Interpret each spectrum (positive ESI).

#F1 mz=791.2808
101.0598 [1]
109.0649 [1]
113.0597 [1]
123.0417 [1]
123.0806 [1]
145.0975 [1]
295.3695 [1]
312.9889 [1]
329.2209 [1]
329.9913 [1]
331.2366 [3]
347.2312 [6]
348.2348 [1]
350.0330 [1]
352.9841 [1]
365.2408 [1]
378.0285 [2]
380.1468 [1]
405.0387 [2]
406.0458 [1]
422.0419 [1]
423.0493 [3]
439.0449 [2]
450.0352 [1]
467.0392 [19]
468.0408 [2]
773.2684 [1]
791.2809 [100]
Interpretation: Low-mass fragments fit 123.0806 C8H11O+, 101.0598 C5H9O2+. tR 465 s.

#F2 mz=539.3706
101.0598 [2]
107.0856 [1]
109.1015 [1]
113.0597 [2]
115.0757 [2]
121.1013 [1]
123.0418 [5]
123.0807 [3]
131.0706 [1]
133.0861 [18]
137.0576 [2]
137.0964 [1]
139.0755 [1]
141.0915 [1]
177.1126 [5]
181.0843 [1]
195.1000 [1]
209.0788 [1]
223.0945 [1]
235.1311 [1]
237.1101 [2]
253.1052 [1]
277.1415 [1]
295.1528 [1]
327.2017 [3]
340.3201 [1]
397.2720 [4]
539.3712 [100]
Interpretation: Formula candidates: C32H52NaO5+ (94% of fragment height). Low-mass fragments fit 141.0915 C8H13O2+, 137.0964 C9H13O+, 133.0861 C6H13O3+, 131.0706 C6H11O3+, 123.0807 C8H11O+, 121.1013 C9H13+, 115.0757 C6H11O2+, 113.0597 C6H9O2+, 109.1015 C8H13+, 107.0856 C8H11+, 101.0598 C5H9O2+. Possible markers: 133.0861 (polyethylene glycol unit). tR 466 s.

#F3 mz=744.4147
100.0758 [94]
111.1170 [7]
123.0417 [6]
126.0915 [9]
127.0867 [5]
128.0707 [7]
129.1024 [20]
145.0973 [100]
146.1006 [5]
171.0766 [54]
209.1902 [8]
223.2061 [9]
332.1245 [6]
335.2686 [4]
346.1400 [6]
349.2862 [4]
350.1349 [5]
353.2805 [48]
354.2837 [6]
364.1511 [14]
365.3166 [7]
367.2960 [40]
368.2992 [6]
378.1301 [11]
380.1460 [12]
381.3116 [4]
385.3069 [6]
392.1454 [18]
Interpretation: Tentatively CCCCCCCCCCCC(OC(=O)C(CCCCN(O)C=O)NC(=O)c1coc(-c2ccccc2O)n1)C(C)C(=O)NC1CCCCN(O)C1=O or a related isomer (C38H57N5O10, [M+H]+). Class: Carboxylic acids and derivatives. Estimated probability 0.50. tR 469 s.
Possible structures for C38H57N5O10 [M+H]+ (probability): CCCCCCCCCCCC(OC(=O)C(CCCCN(O)C=O)NC(=O)c1coc(-c2ccccc2O)n1)C(C)C(=O)NC1CCCCN(O)C1=O, p=0.27; Formobactin, CCCCCCCCCC(OC(=O)C(CCCCN(O)C=O)NC(=O)c1nc(-c2ccccc2O)oc1C)C(C)(C)C(=O)NC1CCCCN(O)C1=O, p=0.15; not listed, p=0.58
Peak assignments: 100.0758: C5H10NO+; 111.1170: C8H15+; 126.0915: C7H12NO+; 127.0867: C6H11N2O+; 128.0707: C6H10NO2+; 129.1024: C6H13N2O+; 145.0973: C6H13N2O2+; 171.0766: C7H11N2O3+; 209.1902: C14H25O+; 223.2061: C15H27O+; 332.1245: C16H18N3O5+; 346.1400: C17H20N3O5+; 350.1349: C16H20N3O6+; 353.2805: C20H37N2O3+; 364.1511: C17H22N3O6+; 365.3166: C22H41N2O2+; 367.2960: C21H39N2O3+; 378.1301: C17H20N3O7+; 380.1460: C17H22N3O7+; 381.3116: C22H41N2O3+; 385.3069: C21H41N2O4+; 392.1454: C18H22N3O7+

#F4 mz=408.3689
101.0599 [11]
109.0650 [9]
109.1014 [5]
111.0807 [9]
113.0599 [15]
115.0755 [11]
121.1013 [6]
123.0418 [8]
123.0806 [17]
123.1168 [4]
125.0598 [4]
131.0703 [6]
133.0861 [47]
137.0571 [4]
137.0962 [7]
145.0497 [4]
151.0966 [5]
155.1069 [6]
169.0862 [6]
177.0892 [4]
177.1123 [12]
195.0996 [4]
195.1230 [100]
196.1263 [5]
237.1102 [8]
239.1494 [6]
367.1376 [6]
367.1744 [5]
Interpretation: Tentatively 2-[2-[2-(2-tetradecoxyethoxy)ethoxy]ethoxy]ethanol, CCCCCCCCCCCCCCOCCOCCOCCOCCO or a related isomer (C22H46O5, [M+NH4]+). Estimated probability 0.66. tR 469 s.
Possible structures for C22H46O5 [M+NH4]+ (probability): 2-[2-[2-(2-tetradecoxyethoxy)ethoxy]ethoxy]ethanol, CCCCCCCCCCCCCCOCCOCCOCCOCCO, p=0.66; not listed, p=0.34
Peak assignments: 101.0599: C5H9O2+; 109.0650: C7H9O+; 109.1014: C8H13+; 111.0807: C7H11O+; 113.0599: C6H9O2+; 115.0755: C6H11O2+; 121.1013: C9H13+; 123.0806: C8H11O+; 125.0598: C7H9O2+; 131.0703: C6H11O3+; 137.0962: C9H13O+; 151.0966: C6H15O4+; 155.1069: C9H15O2+; 195.1230: C8H19O5+

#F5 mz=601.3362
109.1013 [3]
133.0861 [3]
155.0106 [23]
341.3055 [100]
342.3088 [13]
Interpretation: Likely the lipid LPI 18:0 (C27H53O12P, [M+H]+). Estimated probability 0.77. tR 469 s.
Peak assignments: 155.0106: C3H8O5P+; 341.3055: C21H41O3+

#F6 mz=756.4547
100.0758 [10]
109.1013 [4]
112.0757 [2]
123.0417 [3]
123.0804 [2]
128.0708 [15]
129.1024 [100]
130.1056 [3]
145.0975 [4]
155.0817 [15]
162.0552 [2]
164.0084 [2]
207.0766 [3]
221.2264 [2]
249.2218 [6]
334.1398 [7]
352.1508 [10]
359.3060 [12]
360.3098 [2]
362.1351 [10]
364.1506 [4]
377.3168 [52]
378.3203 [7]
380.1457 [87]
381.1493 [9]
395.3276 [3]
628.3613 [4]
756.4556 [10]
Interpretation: Ion C40H62N5O9+, likely [M+H]+ of C40H61N5O9; structure open. Estimated probability 0.77. tR 471 s.
Peak assignments: 100.0758: C5H10NO+; 109.1013: C8H13+; 128.0708: C6H10NO2+; 129.1024: C6H13N2O+; 145.0975: C6H13N2O2+; 155.0817: C7H11N2O2+; 249.2218: C17H29O+; 334.1398: C16H20N3O5+; 352.1508: C16H22N3O6+; 359.3060: C23H39N2O+; 362.1351: C17H20N3O6+; 377.3168: C23H41N2O2+; 380.1457: C17H22N3O7+; 756.4556: C40H62N5O9+ (precursor)

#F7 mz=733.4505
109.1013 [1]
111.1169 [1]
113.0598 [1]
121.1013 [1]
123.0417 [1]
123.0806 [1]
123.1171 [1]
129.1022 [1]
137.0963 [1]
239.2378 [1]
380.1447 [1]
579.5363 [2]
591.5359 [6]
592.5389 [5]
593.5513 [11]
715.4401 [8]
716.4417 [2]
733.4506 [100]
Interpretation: Losses from the precursor: H2O to 715.4401. Low-mass fragments fit 137.0963 C9H13O+, 123.1171 C9H15+, 123.0806 C8H11O+, 121.1013 C9H13+, 113.0598 C6H9O2+, 111.1169 C8H15+, 109.1013 C8H13+. tR 472 s.

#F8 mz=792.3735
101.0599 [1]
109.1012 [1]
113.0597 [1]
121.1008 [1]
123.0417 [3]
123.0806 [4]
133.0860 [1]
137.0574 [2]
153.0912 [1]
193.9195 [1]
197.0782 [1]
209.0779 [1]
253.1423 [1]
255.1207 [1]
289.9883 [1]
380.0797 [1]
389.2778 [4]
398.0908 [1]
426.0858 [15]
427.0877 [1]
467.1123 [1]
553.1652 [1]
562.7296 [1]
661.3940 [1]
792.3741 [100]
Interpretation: Low-mass fragments fit 133.0860 C6H13O3+, 123.0806 C8H11O+, 121.1008 C9H13+, 113.0597 C6H9O2+, 109.1012 C8H13+, 101.0599 C5H9O2+. tR 477 s.

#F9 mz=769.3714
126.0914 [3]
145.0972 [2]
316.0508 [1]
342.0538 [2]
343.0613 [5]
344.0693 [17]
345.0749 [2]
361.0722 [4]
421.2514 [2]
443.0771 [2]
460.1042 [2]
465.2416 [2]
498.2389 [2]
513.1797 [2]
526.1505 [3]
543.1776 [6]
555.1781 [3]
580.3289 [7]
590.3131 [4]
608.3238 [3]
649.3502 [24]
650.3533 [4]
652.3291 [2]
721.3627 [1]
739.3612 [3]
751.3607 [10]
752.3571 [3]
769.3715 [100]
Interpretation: Losses from the precursor: H2O to 751.3607, CH2O to 739.3612. Low-mass fragments fit 145.0972 C6H13N2O2+, 126.0914 C7H12NO+. tR 480 s.

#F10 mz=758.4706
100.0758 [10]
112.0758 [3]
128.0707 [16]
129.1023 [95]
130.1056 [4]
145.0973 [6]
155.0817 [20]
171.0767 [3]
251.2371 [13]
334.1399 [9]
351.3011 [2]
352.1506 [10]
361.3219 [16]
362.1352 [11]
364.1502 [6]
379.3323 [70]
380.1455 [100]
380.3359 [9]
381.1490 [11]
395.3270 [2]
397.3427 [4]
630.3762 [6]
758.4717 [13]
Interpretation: Ion C40H64N5O9+, likely [M+H]+ of C40H63N5O9; structure open. Class: Peptidomimetics. Estimated probability 0.77. tR 483 s.
Peak assignments: 100.0758: C5H10NO+; 128.0707: C6H10NO2+; 129.1023: C6H13N2O+; 145.0973: C6H13N2O2+; 155.0817: C7H11N2O2+; 251.2371: C17H31O+; 334.1399: C16H20N3O5+; 352.1506: C16H22N3O6+; 361.3219: C23H41N2O+; 362.1352: C17H20N3O6+; 364.1502: C17H22N3O6+; 379.3323: C23H43N2O2+; 380.1455: C17H22N3O7+; 630.3762: C34H52N3O8+; 758.4717: C40H64N5O9+ (precursor)

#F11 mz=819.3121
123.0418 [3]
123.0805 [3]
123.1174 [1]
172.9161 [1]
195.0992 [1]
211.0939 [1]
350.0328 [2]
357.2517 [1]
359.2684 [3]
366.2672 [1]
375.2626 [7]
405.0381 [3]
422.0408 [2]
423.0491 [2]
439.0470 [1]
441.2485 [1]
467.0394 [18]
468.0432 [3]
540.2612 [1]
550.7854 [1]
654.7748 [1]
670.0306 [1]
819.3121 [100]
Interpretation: Low-mass fragments fit 123.1174 C9H15+, 123.0805 C8H11O+. tR 488 s.

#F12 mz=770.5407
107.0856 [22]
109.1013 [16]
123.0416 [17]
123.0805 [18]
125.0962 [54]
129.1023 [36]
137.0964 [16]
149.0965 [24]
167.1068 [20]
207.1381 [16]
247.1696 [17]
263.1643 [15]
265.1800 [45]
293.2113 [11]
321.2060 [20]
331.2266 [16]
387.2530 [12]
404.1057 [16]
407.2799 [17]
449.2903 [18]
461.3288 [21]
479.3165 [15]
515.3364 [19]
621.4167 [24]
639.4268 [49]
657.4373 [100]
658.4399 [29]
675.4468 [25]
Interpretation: Ion C42H76NO11+, likely [M+NH4]+ of C42H72O11; structure open. Estimated probability 0.74. tR 488 s.
Peak assignments: 107.0856: C8H11+; 109.1013: C8H13+; 123.0805: C8H11O+; 125.0962: C8H13O+; 137.0964: C9H13O+; 149.0965: C10H13O+; 167.1068: C10H15O2+; 207.1381: C13H19O2+; 247.1696: C16H23O2+; 263.1643: C16H23O3+; 265.1800: C16H25O3+; 293.2113: C18H29O3+; 321.2060: C19H29O4+; 331.2266: C21H31O3+; 387.2530: C24H35O4+; 407.2799: C24H39O5+; 449.2903: C26H41O6+; 639.4268: C39H59O7+; 657.4373: C39H61O8+; 675.4468: C39H63O9+

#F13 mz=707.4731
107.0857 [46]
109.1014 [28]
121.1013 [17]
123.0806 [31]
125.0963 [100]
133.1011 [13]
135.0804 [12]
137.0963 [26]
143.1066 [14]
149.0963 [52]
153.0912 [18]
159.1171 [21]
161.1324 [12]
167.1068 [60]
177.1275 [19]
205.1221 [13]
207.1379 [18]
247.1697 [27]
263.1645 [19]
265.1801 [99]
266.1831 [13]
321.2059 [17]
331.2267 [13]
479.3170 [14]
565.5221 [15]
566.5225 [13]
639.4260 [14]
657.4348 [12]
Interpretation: Composition C40H67O10+; not identified further. Estimated probability 1.00. tR 491 s.
Possible structures (probability): Nigericin, COC1CC(CC2CCC(C)C(C(C)C(=O)O)O2)OC2(OC(C)(C3CCC(C)(C4OC(C5OC(O)(CO)C(C)CC5C)CC4C)O3)CC2C)C1C as [M+H-H2O]+, p=0.20; COC1CC(CC2CCC(C)C(C(C)C(=O)O)O2)OC2(OC(C)(C3CCC(C)(C4OC(C5OC(C=O)C(C)CC5C)CC4C)O3)CC2C)C1C as [M+H]+, p=0.08; Abierixin, COC1CC(CC(O)CCC(C)C=C(C)C(=O)O)OC2(OC(C)(C3CCC(C)(C4OC(C5OC(O)(CO)C(C)CC5C)CC4C)O3)CC2C)C1C as [M+H-H2O]+, p=0.06; not listed, p=0.66
Peak assignments: 107.0857: C8H11+; 109.1014: C8H13+; 121.1013: C9H13+; 123.0806: C8H11O+; 125.0963: C8H13O+; 133.1011: C10H13+; 135.0804: C9H11O+; 137.0963: C9H13O+; 143.1066: C8H15O2+; 149.0963: C10H13O+; 153.0912: C9H13O2+; 159.1171: C12H15+; 161.1324: C12H17+; 167.1068: C10H15O2+; 177.1275: C12H17O+; 205.1221: C13H17O2+; 207.1379: C13H19O2+; 247.1697: C16H23O2+; 263.1645: C16H23O3+; 265.1801: C16H25O3+; 321.2059: C19H29O4+; 331.2267: C21H31O3+; 639.4260: C39H59O7+; 657.4348: C39H61O8+

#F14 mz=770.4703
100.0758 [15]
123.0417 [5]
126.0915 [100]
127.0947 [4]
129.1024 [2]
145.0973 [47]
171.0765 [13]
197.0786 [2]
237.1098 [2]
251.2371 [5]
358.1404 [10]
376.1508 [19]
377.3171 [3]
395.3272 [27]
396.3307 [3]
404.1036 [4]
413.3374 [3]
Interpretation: Tentative composition C41H64N5O9+. Estimated probability 0.86. tR 491 s.
Peak assignments: 100.0758: C5H10NO+; 126.0915: C7H12NO+; 145.0973: C6H13N2O2+; 171.0765: C7H11N2O3+; 251.2371: C17H31O+; 358.1404: C18H20N3O5+; 376.1508: C18H22N3O6+; 395.3272: C23H43N2O3+; 404.1036: C25H14N3O3+

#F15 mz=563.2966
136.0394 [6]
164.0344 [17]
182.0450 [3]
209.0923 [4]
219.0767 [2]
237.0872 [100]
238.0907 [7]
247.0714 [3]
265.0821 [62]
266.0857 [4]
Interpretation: Tentatively CCCCCCCC1C(=O)OC(C)C(NC(=O)c2cccc(NC=O)c2O)C(=O)OC(C)C1OC(=O)CC(C)C or a related isomer (C29H42N2O9, [M+H]+). Class: Benzene and substituted derivatives. Estimated probability 0.53. tR 492 s.
Possible structures for C29H42N2O9 [M+H]+ (probability): CCCCCCCC1C(=O)OC(C)C(NC(=O)c2cccc(NC=O)c2O)C(=O)OC(C)C1OC(=O)CC(C)C, p=0.19; not listed, p=0.81
Peak assignments: 136.0394: C7H6NO2+; 164.0344: C8H6NO3+; 237.0872: C11H13N2O4+; 265.0821: C12H13N2O5+

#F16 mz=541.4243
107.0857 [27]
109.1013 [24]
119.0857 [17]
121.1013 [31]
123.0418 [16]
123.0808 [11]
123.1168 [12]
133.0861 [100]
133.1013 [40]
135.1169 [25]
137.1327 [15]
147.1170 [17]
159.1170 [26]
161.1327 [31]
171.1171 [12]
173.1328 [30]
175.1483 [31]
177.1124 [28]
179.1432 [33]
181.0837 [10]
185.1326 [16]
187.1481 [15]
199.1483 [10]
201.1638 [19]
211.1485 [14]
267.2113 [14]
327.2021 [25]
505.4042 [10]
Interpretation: Tentative composition C35H57O4+. Estimated probability 0.63. tR 493 s.
Peak assignments: 107.0857: C8H11+; 109.1013: C8H13+; 119.0857: C9H11+; 121.1013: C9H13+; 123.0808: C8H11O+; 123.1168: C9H15+; 133.1013: C10H13+; 135.1169: C10H15+; 137.1327: C10H17+; 147.1170: C11H15+; 159.1170: C12H15+; 161.1327: C12H17+; 171.1171: C13H15+; 173.1328: C13H17+; 175.1483: C13H19+; 179.1432: C12H19O+; 185.1326: C14H17+; 187.1481: C14H19+; 199.1483: C15H19+; 201.1638: C15H21+; 211.1485: C16H19+; 267.2113: C20H27+; 505.4042: C35H53O2+

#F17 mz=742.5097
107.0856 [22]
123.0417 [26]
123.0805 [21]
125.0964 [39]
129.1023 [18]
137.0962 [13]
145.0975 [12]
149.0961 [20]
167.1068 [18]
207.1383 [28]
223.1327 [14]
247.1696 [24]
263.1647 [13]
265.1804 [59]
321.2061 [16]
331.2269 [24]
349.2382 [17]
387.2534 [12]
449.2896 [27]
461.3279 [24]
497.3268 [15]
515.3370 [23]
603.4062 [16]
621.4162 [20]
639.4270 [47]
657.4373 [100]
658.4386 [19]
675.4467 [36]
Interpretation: Tentatively Nigericin, COC1CC(CC2CCC(C)C(C(C)C(=O)O)O2)OC2(OC(C)(C3CCC(C)(C4OC(C5OC(O)(CO)C(C)CC5C)CC4C)O3)CC2C)C1C (C40H68O11, [M+NH4]+). Estimated probability 0.51. tR 494 s.
Possible structures for C40H68O11 [M+NH4]+ (probability): Nigericin, COC1CC(CC2CCC(C)C(C(C)C(=O)O)O2)OC2(OC(C)(C3CCC(C)(C4OC(C5OC(O)(CO)C(C)CC5C)CC4C)O3)CC2C)C1C, p=0.51; Abierixin, COC1CC(CC(O)CCC(C)C=C(C)C(=O)O)OC2(OC(C)(C3CCC(C)(C4OC(C5OC(O)(CO)C(C)CC5C)CC4C)O3)CC2C)C1C, p=0.14; not listed, p=0.35
Peak assignments: 107.0856: C8H11+; 123.0805: C8H11O+; 125.0964: C8H13O+; 137.0962: C9H13O+; 149.0961: C10H13O+; 167.1068: C10H15O2+; 207.1383: C13H19O2+; 223.1327: C13H19O3+; 247.1696: C16H23O2+; 263.1647: C16H23O3+; 265.1804: C16H25O3+; 321.2061: C19H29O4+; 331.2269: C21H31O3+; 349.2382: C21H33O4+; 387.2534: C24H35O4+; 449.2896: C26H41O6+; 461.3279: C28H45O5+; 639.4270: C39H59O7+; 657.4373: C39H61O8+; 675.4467: C39H63O9+

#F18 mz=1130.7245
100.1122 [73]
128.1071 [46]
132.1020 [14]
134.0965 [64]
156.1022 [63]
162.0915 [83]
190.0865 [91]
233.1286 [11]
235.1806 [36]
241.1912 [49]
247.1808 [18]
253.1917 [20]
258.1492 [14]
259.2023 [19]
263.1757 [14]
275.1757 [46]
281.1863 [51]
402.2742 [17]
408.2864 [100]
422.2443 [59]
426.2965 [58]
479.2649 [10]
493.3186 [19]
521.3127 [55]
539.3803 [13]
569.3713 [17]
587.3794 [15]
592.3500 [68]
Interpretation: Low-mass fragments fit 156.1022 C8H14NO2+, 134.0965 C9H12N+, 132.1020 C6H14NO2+, 128.1071 C7H14NO+, 100.1122 C6H14N+. tR 497 s.

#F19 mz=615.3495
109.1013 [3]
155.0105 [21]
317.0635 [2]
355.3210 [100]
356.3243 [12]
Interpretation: A weak lead: LPI 19:0, C28H55O12P, [M+H]+. Estimated probability 0.64. tR 503 s.
Peak assignments: 155.0105: C3H8O5P+; 355.3210: C22H43O3+

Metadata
Instrument: Q Exactive
Study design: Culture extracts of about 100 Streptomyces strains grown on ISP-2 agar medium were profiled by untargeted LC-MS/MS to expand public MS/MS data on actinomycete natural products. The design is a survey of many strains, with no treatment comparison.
Sample: run type: pooled QC; method: C18 reversed phase, positive mode DDA, Q Exactive
Data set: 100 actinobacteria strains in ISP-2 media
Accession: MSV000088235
